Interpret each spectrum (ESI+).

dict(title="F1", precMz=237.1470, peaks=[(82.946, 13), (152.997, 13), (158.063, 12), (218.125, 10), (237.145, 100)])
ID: Best ion formula, uncertain: C12H22NaO3+. This ion alone may not settle the call. tR 4.4 min.

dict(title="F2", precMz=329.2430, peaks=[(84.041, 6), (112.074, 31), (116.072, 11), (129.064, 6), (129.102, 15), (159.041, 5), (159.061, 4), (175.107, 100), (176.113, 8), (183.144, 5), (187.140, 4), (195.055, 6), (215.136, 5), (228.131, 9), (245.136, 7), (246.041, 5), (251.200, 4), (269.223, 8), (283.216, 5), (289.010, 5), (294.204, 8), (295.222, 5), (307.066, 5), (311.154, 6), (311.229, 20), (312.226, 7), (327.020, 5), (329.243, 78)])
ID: Best ion formula, uncertain: C17H33N2O4+. This scan alone may not settle the call. Confidence 0.73. tR 4.5 min.
Chance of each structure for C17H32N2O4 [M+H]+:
- tert-butyl 2-formamido-6-(hexanoylamino)hexanoate, CCCCCC(=O)NCCCCC(NC=O)C(=O)OC(C)(C)C, p=0.06
- CCCCCCCCCC(=O)NC(CCCCNC=O)C(=O)O (in silico), p=0.03
- not listed, p=0.91

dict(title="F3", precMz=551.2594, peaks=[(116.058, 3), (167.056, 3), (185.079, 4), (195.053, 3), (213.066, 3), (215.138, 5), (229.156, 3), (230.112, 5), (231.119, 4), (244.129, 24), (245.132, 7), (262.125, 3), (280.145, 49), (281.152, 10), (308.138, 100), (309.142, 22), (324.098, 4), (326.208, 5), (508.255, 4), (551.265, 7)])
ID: C28H35N6O6+; most likely C28H34N6O6 as [M+H]+. No structure assigned. Likely class: Carboxylic acids and derivatives. This scan alone may not settle the call. Confidence 0.88. tR 4.5 min.

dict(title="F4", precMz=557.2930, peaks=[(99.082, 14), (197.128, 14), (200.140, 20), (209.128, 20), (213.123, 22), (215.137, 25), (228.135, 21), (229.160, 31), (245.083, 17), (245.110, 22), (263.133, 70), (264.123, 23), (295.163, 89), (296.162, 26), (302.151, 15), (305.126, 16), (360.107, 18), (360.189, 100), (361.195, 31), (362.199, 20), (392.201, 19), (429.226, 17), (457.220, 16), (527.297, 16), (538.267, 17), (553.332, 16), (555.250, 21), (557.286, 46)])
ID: C29H41N4O7+; most likely C29H40N4O7 as [M+H]+. No structure assigned. This scan alone may not settle the call. Confidence 0.74. tR 4.5 min.

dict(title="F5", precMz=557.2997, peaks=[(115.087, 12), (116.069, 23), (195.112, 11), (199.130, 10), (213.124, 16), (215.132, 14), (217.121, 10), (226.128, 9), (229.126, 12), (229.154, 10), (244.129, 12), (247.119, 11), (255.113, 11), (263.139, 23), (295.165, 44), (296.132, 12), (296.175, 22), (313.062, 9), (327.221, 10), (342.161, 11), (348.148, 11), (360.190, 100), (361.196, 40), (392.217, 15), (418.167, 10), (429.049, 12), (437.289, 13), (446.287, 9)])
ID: Best ion formula, uncertain: C29H41N4O7+. This scan alone may not settle the call. Confidence 0.73. tR 4.6 min.

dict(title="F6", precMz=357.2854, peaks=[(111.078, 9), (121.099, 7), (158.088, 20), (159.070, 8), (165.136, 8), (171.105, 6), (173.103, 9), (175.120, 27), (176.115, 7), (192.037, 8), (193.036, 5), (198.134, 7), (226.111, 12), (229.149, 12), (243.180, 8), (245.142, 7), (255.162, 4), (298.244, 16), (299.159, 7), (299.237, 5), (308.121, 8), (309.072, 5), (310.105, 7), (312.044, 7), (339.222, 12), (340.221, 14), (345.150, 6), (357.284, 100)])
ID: Best ion formula, uncertain: C18H37N4O3+. This scan alone may not settle the call. tR 4.6 min.

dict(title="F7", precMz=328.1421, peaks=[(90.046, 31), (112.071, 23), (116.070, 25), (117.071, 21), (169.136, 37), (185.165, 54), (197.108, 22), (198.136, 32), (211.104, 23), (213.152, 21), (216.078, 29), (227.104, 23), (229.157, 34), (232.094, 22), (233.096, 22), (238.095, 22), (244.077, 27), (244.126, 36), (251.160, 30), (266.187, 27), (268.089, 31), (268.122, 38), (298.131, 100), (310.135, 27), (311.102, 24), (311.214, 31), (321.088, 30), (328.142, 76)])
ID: Precursor loses CH2O to 298.131, C2H4O2 to 268.122. Fragments with one fitting formula: 116.070 C5H10NO2+. tR 4.6 min.

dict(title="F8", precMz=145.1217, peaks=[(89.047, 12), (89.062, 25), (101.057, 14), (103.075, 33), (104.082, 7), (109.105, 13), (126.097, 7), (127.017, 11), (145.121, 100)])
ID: C8H17O2+; most likely C8H16O2 as [M+H]+. No structure assigned. tR 4.6 min.

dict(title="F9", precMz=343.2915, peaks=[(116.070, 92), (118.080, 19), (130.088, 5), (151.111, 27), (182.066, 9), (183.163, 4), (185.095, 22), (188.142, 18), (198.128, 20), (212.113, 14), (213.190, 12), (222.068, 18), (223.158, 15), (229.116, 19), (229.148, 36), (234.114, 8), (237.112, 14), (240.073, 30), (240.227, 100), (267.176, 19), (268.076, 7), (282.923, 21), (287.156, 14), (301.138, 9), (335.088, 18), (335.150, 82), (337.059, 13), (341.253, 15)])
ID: Best ion formula, uncertain: C19H39N2O3+. This scan alone may not settle the call. Some main peaks are unassigned, so the spectrum may be mixed. tR 4.6 min.

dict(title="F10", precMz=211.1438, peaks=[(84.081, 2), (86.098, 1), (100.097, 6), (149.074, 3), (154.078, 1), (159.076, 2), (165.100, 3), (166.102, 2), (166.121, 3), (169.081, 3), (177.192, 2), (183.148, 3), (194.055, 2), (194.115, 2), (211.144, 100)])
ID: C11H19N2O2+; most likely C11H18N2O2 as [M+H]+. No structure assigned. tR 4.7 min.

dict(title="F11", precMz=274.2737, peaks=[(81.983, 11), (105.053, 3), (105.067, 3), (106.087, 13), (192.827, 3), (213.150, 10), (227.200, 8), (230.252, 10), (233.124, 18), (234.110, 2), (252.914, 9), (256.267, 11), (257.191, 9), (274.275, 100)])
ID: Best ion formula, uncertain: C16H36NO2+. tR 4.7 min.

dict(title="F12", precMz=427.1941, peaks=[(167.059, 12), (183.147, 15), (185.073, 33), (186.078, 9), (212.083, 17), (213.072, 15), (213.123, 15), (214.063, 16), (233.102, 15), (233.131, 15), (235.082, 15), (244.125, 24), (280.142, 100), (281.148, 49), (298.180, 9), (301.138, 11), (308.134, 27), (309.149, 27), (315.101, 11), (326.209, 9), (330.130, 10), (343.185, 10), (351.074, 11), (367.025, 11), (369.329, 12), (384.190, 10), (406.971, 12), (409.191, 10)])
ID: C22H27N4O5+; most likely C22H26N4O5 as [M+H]+. No structure assigned. This scan alone may not settle the call. Confidence 0.71. tR 4.7 min.

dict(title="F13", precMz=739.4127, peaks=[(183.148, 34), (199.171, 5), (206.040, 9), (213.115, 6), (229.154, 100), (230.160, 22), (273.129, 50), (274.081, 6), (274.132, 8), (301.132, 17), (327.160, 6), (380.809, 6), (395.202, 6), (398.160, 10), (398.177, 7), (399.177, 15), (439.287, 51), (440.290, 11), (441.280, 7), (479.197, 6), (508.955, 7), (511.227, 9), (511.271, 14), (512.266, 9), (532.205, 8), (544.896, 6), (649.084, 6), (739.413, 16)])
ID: C37H55N8O8+; most likely C37H54N8O8 as [M+H]+. No structure assigned. This scan alone may not settle the call. Confidence 0.74. tR 4.8 min.

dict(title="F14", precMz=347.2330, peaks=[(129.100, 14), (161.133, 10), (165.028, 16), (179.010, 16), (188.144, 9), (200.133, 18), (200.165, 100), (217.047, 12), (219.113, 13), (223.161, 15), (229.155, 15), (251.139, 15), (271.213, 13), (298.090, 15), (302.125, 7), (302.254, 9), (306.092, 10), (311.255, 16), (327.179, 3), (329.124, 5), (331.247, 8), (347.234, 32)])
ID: Tentative formulas, best first: C20H31N2O3+ 0.18. Precursor loses HCl to 311.255. tR 4.8 min.

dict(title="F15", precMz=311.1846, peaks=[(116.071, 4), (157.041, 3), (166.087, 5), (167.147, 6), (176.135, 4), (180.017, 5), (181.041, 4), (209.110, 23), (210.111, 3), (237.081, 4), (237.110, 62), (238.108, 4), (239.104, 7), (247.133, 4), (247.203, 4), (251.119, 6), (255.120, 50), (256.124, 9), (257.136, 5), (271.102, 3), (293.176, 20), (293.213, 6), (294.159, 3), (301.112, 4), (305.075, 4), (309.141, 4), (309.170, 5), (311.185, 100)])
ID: C17H27O5+; most likely C17H26O5 as [M+H]+. No structure assigned. This scan alone may not settle the call. Confidence 0.78. tR 4.9 min.

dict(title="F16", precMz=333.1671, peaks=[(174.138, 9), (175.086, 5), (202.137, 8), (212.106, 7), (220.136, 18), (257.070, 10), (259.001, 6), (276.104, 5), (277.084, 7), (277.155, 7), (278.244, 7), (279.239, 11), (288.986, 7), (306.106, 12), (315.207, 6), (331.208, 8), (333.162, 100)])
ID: Best ion formula, uncertain: C17H26NaO5+. This ion alone may not settle the call. tR 4.9 min.

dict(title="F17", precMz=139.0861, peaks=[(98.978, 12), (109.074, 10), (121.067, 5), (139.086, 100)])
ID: Best ion formula, uncertain: C7H11N2O+. This scan alone may not settle the call. tR 4.9 min.

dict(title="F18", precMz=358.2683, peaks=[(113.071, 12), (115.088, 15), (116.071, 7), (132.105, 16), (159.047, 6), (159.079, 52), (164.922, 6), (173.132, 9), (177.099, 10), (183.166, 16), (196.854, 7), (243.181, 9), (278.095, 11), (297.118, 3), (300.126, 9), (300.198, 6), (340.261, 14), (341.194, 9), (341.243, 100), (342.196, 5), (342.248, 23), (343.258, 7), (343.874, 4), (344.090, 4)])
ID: Peaks explained: 341.243 C18H33N2O4+, 340.261 C18H34N3O3+, 173.132 C13H17+, 159.079 C11H11O+, 116.071 C5H10NO2+, 113.071 C5H9N2O+. C18H36N3O4+; most likely C18H35N3O4 as [M+H]+. No structure assigned. Confidence 0.83. tR 4.9 min.

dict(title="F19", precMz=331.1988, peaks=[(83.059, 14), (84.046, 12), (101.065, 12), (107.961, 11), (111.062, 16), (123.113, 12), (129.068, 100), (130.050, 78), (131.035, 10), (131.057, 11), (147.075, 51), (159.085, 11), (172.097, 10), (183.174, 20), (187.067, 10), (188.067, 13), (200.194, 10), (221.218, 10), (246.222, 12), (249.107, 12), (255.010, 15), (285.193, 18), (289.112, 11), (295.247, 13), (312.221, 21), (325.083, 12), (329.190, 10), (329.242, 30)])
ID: Tentatively Trp-C8:0, CCCCCCCC(=O)NC(Cc1c[nH]c2ccccc12)C(=O)O or a related isomer (C19H26N2O3, [M+H]+). This scan alone may not settle the call. Confidence 0.69. tR 5.0 min.
Chance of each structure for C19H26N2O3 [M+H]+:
- Trp-C8:0, CCCCCCCC(=O)NC(Cc1c[nH]c2ccccc12)C(=O)O, p=0.27
- not listed, p=0.73

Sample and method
Organism: Staphylococcus epidermidis
MS platform: maXis
Study design: Staphylococcus strains isolated from healthy human skin were cultured and their extracts analysed by LC-MS/MS. The data were used to find non-ribosomal peptides (e.g. lugdunin) by matching spectra to genomes. Some extracts were cleaned with a phospholipid removal kit and others were not.
Preparation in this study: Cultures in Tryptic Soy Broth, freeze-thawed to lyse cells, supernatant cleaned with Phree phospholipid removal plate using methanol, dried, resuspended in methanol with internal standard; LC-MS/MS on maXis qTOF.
Material: bacterial culture supernatant extract
Extract: methanol
Medium: Tryptic Soy Broth
Setting: healthy human skin isolate
Project: Staphylococcus healthy skin isolates
